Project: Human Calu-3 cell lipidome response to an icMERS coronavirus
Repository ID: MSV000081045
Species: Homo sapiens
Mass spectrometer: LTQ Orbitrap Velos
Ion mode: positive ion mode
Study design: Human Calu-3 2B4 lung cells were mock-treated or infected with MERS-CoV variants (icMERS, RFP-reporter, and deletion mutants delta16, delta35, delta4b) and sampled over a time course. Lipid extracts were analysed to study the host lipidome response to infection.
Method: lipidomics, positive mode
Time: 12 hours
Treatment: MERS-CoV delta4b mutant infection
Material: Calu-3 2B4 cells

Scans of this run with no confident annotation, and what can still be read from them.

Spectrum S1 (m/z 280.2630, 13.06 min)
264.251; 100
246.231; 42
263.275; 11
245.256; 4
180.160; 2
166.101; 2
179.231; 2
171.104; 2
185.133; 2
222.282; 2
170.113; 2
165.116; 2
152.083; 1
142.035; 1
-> Composition C18H34NO+; not identified further. This scan alone may not settle the call. Some main peaks are unassigned, so the spectrum may be mixed.

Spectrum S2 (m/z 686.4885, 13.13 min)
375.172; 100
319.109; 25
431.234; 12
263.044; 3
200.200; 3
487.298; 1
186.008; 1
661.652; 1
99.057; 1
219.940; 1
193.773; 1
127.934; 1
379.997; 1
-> Formula candidates: C43H64N3O4+ 0.25. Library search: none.

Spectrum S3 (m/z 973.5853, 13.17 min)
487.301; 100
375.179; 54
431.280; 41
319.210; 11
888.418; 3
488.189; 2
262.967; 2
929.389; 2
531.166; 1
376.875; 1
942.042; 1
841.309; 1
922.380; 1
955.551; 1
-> Tentative composition C58H87O8P2+. Another ion of the same compound would help confirm this.
Fragment ions: m/z 431.280 C26H39O5+ | m/z 487.301 C36H39O+

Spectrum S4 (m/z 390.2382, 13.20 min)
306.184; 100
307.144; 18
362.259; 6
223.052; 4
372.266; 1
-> Likely formula C21H31N3O4 ([M+H]+, ion C21H32N3O4+). This scan alone may not settle the call.
Fragment ions: m/z 306.184 C18H26O4+•

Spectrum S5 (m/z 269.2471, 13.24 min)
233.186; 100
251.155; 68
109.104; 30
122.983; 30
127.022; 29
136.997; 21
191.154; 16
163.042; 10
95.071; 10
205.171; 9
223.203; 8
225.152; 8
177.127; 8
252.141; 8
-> Composition C17H33O2+; not identified further. This scan alone may not settle the call. Some main peaks are unassigned, so the spectrum may be mixed.

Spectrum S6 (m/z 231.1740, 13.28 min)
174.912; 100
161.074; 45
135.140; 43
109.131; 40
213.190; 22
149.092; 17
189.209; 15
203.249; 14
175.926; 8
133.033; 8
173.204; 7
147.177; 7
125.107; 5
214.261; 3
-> Composition C16H23O+; not identified further. This scan alone may not settle the call. Some main peaks are unassigned, so the spectrum may be mixed.

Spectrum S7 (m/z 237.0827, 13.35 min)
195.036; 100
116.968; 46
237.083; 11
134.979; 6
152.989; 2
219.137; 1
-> Likely calcium adduct ion: CaC8H21O3S+.

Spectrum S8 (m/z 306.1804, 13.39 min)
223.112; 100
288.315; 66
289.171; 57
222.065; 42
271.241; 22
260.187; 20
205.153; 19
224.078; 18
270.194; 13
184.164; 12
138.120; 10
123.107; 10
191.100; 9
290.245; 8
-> Tentative composition C16H24N3O3+. This scan alone may not settle the call.

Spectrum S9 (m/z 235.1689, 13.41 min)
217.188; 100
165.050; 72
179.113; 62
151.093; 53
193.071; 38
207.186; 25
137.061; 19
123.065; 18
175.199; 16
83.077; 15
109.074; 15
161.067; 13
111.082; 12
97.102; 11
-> Composition C15H23O2+; not identified further. This scan alone may not settle the call. Some main peaks are unassigned, so the spectrum may be mixed.

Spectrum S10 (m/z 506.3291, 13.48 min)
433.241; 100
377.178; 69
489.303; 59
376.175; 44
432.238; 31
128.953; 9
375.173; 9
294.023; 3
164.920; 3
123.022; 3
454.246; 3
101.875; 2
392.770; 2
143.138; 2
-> Neutral losses: NH3 to 489.303. Formula candidates: C29H48NO4S+ 0.47. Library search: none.

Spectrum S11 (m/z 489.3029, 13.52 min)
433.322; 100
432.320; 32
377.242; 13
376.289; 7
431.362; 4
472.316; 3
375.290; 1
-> Tentative composition C29H44O4P+. What was isolated is the M+2 isotope of that ion.

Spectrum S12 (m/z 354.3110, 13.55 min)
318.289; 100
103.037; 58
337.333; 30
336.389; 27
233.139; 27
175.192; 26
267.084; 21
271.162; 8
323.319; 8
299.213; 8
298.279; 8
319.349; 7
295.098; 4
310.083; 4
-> Likely siloxane background ion. This scan alone may not settle the call.

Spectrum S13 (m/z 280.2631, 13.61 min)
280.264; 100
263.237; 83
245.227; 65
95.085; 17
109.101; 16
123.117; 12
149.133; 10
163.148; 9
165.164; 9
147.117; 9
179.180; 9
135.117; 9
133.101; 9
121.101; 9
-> A weak lead: FA 18:2 amide, C18H33NO, [M+H]+.
Fragment ions: m/z 95.085 C7H11+ | m/z 109.101 C8H13+ | m/z 121.101 C9H13+ | m/z 123.117 C9H15+ | m/z 133.101 C10H13+ | m/z 135.117 C10H15+ | m/z 147.117 C11H15+ | m/z 149.133 C11H17+ | m/z 163.148 C12H19+ | m/z 165.164 C12H21+ | m/z 179.180 C13H23+ | m/z 245.227 C18H29+ (loss of H2O + NH3) | m/z 263.237 C18H31O+ (loss of NH3) | m/z 280.264 C18H34NO+ precursor

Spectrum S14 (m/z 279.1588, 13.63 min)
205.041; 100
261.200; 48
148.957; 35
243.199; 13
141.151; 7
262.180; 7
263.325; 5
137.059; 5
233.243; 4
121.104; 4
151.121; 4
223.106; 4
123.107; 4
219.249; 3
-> Composition C16H23O4+; not identified further. This scan alone may not settle the call. Some main peaks are unassigned, so the spectrum may be mixed.

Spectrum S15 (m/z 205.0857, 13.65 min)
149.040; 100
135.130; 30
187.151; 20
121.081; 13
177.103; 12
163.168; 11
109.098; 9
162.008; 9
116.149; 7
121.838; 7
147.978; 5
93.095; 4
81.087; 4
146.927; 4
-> Composition C12H13O3+; not identified further. This scan alone may not settle the call. Some main peaks are unassigned, so the spectrum may be mixed.

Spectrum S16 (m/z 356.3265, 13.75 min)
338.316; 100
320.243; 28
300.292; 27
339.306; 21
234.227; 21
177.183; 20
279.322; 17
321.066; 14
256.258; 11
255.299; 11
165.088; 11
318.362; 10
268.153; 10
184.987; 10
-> Neutral losses: H2O to 338.316. Formula candidates: C20H42N3O2+ 0.14. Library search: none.

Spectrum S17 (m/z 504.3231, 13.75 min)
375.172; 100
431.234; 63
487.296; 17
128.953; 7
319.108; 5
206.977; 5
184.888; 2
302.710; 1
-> Tentative composition C29H47NO4P+.
Ranked candidates for C29H43O4P [M+NH4]+: 47% CC(C)(C)c1cc2c(c(C(C)(C)C)c1)OP(=O)(O)Oc1c(cc(C(C)(C)C)cc1C(C)(C)C)C2 | 53% not listed
Fragment ions: m/z 319.108 C17H20O4P+ | m/z 375.172 C21H28O4P+ | m/z 431.234 C25H36O4P+ (loss of C4H11N) | m/z 487.296 C29H44O4P+ (loss of NH3)

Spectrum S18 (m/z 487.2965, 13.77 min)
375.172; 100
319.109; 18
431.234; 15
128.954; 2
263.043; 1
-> Tentatively CC(C)(C)c1cc2c(c(C(C)(C)C)c1)OP(=O)(O)Oc1c(cc(C(C)(C)C)cc1C(C)(C)C)C2 (C29H43O4P, [M+H]+). Class: Organic phosphoric acids and derivatives.
Ranked candidates for C29H43O4P [M+H]+: 53% CC(C)(C)c1cc2c(c(C(C)(C)C)c1)OP(=O)(O)Oc1c(cc(C(C)(C)C)cc1C(C)(C)C)C2 | 4% CC(C)(C)c1ccc2c(C(C)(C)C)c1Cc1c(C(C)(C)C)ccc(c1C(C)(C)C)OP(=O)(O)O2 | 4% COP1(=O)Oc2c(cc(C(C)(C)C)cc2C(C)(C)C)-c2cc(C(C)(C)C)cc(C(C)(C)C)c2O1 | 4% CC(C)(C)c1cc2c(c(C(C)(C)C)c1)Cc1c(cc(C(C)(C)C)cc1C(C)(C)C)OP(=O)(O)O2 | 35% not listed
Fragment ions: m/z 319.109 C17H20O4P+ | m/z 375.172 C21H28O4P+ | m/z 431.234 C25H36O4P+ (loss of C4H8)

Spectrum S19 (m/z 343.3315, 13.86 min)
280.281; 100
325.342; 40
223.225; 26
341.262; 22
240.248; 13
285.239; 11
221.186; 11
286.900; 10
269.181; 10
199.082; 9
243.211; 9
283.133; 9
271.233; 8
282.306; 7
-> Tentative composition C20H43N2O2+. This scan alone may not settle the call. Some main peaks are unassigned, so the spectrum may be mixed.

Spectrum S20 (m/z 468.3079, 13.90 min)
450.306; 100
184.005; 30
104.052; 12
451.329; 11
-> Tentative composition C22H47NO7P+. This scan alone may not settle the call. Some main peaks are unassigned, so the spectrum may be mixed.

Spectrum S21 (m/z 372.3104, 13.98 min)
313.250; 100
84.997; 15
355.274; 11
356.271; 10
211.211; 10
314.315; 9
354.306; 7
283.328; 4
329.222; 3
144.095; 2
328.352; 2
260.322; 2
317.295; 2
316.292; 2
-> Tentative composition C21H42NO4+. Some main peaks are unassigned, so the spectrum may be mixed.

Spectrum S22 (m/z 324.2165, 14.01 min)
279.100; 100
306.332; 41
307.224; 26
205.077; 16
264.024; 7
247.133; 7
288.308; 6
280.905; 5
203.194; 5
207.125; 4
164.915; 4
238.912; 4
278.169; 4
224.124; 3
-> Tentative composition C18H30NO4+. Some main peaks are unassigned, so the spectrum may be mixed.

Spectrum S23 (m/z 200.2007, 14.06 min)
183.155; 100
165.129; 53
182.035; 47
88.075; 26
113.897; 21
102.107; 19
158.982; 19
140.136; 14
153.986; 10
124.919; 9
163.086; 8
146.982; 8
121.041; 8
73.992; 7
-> Small ions: 88.075 C4H10NO+. No confident formula. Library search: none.

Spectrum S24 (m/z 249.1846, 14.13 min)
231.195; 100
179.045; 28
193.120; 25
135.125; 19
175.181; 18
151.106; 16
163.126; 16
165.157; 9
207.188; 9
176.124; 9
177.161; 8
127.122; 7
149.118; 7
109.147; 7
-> Composition C16H25O2+; not identified further. This scan alone may not settle the call. Some main peaks are unassigned, so the spectrum may be mixed.

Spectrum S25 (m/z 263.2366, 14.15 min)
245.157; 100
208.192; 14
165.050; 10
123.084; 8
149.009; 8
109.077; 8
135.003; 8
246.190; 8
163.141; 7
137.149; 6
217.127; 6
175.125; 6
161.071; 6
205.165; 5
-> Composition C18H31O+; not identified further. This scan alone may not settle the call. Some main peaks are unassigned, so the spectrum may be mixed.

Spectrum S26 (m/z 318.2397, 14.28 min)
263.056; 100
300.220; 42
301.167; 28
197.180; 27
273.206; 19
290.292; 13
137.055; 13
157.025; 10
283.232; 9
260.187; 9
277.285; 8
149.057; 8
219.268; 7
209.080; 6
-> Composition C18H33NNaO2+; not identified further. Another ion of the same compound would help confirm this.

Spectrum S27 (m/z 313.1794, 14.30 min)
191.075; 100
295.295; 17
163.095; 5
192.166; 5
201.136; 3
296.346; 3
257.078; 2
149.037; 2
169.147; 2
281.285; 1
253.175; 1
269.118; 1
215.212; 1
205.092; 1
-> Tentative composition C20H25O3+. Some main peaks are unassigned, so the spectrum may be mixed.

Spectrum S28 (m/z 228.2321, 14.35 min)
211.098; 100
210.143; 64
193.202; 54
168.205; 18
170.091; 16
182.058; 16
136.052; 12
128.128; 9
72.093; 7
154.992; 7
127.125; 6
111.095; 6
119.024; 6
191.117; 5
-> Tentative composition C14H30NO+. This scan alone may not settle the call. Some main peaks are unassigned, so the spectrum may be mixed.

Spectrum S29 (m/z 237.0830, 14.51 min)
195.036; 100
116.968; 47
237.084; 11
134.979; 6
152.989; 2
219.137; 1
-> Likely calcium adduct ion: CaC8H21O3S+.
